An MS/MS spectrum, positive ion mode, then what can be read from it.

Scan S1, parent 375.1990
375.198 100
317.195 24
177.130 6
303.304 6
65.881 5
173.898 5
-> Tentative composition C16H32NaO8+. tR 197 s.

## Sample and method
Listed for the study as a whole: Botrytis cinerea, Bacillus subtilis
MS platform: Q Exactive HF
Preparation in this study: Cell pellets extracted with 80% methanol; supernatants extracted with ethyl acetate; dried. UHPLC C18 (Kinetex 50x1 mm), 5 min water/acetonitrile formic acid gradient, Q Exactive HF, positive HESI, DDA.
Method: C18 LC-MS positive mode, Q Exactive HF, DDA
Project: Botrytis-Bacillus - Interaction
Keywords: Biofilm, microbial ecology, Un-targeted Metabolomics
